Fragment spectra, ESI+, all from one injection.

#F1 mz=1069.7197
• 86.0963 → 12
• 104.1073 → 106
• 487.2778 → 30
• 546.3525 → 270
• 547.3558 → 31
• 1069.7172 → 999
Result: Fragment formulas: 104.1073 C5H14NO+, 86.0963 C5H12N+. Ion formula C52H108N2NaO14P2+; adduct and structure open. Retention time: 42.0 min.

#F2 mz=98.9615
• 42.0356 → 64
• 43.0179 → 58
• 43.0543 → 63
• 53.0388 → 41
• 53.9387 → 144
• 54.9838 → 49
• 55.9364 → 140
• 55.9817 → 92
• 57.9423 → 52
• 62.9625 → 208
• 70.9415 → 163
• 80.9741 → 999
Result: Reads as inorganic or metal-containing ion. Retention time: 42.1 min.

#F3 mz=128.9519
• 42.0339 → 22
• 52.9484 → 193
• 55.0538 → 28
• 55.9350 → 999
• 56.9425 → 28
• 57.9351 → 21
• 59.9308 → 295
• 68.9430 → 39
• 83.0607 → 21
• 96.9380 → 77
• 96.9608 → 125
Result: Reads as inorganic or metal-containing ion. Retention time: 42.1 min.

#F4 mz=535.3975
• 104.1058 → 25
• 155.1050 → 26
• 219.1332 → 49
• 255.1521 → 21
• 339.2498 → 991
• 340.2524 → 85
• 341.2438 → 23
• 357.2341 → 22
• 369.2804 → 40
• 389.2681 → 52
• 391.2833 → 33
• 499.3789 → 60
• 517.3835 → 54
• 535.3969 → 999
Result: No annotation. Retention time: 42.1 min.

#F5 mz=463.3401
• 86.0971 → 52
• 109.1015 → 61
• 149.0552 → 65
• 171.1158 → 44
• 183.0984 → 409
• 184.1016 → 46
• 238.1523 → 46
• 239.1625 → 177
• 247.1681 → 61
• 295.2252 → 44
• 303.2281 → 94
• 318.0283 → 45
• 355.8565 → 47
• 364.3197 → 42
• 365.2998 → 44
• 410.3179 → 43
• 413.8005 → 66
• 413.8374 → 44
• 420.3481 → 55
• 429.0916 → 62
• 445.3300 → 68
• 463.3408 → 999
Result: Tentative formulas, best first: C23H47N2O7+ 0.09. Precursor loses H2O to 445.3300. Fragments with one fitting formula: 109.1015 C8H13+, 86.0971 C5H12N+. Retention time: 42.2 min.

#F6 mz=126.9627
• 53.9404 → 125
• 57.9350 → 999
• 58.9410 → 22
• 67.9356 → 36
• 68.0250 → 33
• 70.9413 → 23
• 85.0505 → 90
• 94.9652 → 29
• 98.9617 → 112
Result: Reads as inorganic or metal-containing ion. Retention time: 42.2 min.

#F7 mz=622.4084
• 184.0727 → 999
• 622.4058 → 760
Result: Likely the lipid PC 23:1;O (C31H60NO9P, [M+H]+). Retention time: 42.3 min.

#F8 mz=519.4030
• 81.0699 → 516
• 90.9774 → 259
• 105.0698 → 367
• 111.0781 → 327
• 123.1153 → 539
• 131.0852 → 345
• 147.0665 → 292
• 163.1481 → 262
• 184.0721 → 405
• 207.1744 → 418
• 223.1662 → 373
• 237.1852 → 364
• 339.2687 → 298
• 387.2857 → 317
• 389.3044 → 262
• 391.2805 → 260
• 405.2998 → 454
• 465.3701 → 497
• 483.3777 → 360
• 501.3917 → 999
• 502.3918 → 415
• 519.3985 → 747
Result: Tentative formulas, best first: C30H56NaO5+ 0.11. Precursor loses H2O to 501.3917, 3 H2O to 465.3701. Fragments with one fitting formula: 163.1481 C12H19+, 131.0852 C10H11+, 105.0698 C8H9+, 81.0699 C6H9+. Retention time: 42.3 min.

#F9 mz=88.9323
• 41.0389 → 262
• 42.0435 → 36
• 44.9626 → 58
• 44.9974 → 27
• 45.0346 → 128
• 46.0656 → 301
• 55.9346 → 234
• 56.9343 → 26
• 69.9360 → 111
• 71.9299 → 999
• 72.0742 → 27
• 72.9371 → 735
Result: Reads as inorganic or metal-containing ion. Retention time: 42.3 min.

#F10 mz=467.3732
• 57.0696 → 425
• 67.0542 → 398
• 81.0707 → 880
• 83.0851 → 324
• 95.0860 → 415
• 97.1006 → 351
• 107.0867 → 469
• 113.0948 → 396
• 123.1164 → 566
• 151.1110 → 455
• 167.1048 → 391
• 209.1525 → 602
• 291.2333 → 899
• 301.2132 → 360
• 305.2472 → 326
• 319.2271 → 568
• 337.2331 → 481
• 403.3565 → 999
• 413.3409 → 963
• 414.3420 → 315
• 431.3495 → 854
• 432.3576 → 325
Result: Tentative formulas, best first: C28H51O5+ 0.76. The first would be C28H50O5 as [M+H]+. Precursor loses 2 H2O to 431.3495, 3 H2O to 413.3409, CH2O2 + H2O to 403.3565. Fragments with one fitting formula: 123.1164 C9H15+, 107.0867 C8H11+, 97.1006 C7H13+, 95.0860 C7H11+, 83.0851 C6H11+, 81.0707 C6H9+, 67.0542 C5H7+, 57.0696 C4H9+. Retention time: 42.3 min.

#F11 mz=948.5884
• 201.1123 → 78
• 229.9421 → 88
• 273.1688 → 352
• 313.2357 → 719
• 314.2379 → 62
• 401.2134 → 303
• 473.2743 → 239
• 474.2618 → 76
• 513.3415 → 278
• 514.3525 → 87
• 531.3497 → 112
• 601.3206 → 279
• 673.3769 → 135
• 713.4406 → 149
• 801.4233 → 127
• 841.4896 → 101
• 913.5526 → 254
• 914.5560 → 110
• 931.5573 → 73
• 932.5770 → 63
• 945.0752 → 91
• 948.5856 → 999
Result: Precursor loses NH3 to 931.5573, H2O + NH3 to 913.5526. Retention time: 42.4 min.

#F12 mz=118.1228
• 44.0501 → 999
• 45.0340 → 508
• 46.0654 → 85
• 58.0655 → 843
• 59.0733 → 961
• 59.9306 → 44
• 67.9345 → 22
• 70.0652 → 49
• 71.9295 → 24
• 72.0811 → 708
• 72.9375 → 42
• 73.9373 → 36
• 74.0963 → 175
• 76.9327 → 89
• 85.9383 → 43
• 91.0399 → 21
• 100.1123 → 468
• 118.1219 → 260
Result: Fragment formulas: 72.0811 C4H10N+, 58.0655 C3H8N+, 44.0501 C2H6N+. [M+H]+ of C6H15NO, probably N,N-Diethylethanolamine, CCN(CC)CCO. Class: Organonitrogen compounds. Retention time: 42.4 min.
Candidates for C6H15NO [M+H]+, with the chance of each: N,N-Diethylethanolamine, CCN(CC)CCO (0.80); none of these (0.20)

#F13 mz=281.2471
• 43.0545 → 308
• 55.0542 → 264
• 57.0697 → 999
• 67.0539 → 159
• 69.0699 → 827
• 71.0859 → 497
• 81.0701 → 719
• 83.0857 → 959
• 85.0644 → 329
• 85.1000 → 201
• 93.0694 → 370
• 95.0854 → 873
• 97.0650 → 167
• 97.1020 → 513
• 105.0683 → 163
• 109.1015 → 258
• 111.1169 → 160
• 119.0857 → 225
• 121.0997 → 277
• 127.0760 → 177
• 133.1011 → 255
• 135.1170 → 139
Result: Ion formula C18H33O2+; adduct and structure open. A better scan would help confirm this. Retention time: 42.5 min.

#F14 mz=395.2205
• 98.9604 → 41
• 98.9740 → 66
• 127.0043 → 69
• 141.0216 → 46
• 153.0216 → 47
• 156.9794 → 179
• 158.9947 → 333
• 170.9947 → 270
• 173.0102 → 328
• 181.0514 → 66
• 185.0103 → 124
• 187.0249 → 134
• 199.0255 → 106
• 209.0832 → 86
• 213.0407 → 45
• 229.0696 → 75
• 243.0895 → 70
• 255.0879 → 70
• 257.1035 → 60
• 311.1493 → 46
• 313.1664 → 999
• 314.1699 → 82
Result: Tentative formulas, best first: C17H35N2O6S+ 0.14. Retention time: 42.5 min.

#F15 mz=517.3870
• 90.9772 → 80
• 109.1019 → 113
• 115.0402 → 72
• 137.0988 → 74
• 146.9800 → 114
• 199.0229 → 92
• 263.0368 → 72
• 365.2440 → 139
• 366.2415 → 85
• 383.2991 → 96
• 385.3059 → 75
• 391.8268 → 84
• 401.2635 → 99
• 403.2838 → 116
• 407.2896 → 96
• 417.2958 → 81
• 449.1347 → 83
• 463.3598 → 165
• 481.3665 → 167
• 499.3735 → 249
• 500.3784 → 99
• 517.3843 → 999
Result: Tentative composition C32H53O5+. Retention time: 42.5 min.

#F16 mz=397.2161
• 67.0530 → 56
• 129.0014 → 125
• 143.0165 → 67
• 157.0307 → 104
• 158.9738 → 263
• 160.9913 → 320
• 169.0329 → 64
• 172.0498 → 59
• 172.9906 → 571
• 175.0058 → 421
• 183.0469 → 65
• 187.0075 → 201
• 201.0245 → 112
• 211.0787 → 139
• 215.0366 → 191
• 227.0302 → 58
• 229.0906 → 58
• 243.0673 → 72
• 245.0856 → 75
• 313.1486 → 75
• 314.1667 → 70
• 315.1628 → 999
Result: Tentative formulas, best first: C20H33N2O4S+ 0.23. Retention time: 42.6 min.

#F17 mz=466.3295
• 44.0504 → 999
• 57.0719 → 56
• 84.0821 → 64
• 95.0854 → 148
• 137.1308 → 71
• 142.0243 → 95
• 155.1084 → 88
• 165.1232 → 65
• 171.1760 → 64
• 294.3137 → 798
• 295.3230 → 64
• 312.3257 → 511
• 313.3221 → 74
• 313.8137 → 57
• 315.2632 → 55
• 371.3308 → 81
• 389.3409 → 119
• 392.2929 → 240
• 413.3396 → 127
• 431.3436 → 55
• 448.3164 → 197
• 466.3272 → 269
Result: Peaks explained: 312.3257 C20H42NO+, 294.3137 C20H40N+, 44.0504 C2H6N+. Likely the lipid LPE O-18:1 (C23H48NO6P, [M+H]+). Retention time: 42.7 min.

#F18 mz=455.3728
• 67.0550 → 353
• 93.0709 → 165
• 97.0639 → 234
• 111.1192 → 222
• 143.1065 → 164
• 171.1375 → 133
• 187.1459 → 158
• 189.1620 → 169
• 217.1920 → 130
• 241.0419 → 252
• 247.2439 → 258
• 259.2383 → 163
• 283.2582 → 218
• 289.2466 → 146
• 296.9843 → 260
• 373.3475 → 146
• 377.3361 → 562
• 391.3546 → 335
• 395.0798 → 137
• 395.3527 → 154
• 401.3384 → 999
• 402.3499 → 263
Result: Peaks explained: 401.3384 C27H45O2+, 391.3546 C26H47O2+, 97.0639 C6H9O+, 67.0550 C5H7+. Tentative composition C27H51O5+. Retention time: 42.7 min.

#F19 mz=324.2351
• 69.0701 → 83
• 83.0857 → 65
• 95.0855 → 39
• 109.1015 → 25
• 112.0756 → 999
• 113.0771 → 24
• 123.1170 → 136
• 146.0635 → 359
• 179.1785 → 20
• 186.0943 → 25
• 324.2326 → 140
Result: Assigned ions: 146.0635 C6H12NOS+, 123.1170 C9H15+, 112.0756 C6H10NO+. Tentative composition C19H34NOS+. Retention time: 42.7 min.

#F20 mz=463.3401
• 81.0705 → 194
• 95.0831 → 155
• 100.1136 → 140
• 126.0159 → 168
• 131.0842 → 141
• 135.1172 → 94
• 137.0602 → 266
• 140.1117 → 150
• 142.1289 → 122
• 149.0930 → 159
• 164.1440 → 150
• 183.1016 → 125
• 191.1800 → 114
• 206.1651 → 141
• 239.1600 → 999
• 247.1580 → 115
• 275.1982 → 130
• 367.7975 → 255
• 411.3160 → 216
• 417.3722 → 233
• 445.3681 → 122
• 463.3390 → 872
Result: Fragments with one fitting formula: 164.1440 C11H18N+, 135.1172 C10H15+, 81.0705 C6H9+. Retention time: 42.8 min.

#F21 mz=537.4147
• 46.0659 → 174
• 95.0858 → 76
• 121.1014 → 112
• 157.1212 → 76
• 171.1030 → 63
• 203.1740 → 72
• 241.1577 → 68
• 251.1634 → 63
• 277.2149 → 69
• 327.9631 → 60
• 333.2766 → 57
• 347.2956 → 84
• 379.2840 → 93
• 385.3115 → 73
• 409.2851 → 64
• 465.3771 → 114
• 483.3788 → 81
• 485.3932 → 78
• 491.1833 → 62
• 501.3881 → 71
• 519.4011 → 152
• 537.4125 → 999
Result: Assigned ions: 519.4011 C32H55O5+, 379.2840 C23H39O4+, 347.2956 C23H39O2+, 121.1014 C9H13+. Tentative composition C32H57O6+. Retention time: 42.8 min.

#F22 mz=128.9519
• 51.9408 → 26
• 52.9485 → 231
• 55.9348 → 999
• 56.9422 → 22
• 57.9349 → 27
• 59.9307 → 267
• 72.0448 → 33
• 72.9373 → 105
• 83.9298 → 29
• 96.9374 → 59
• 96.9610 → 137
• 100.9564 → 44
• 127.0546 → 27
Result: Reads as inorganic or metal-containing ion. Retention time: 42.8 min.

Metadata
Organism: Homo sapiens
MS platform: 6545 Q-TOF LC/MS
Study: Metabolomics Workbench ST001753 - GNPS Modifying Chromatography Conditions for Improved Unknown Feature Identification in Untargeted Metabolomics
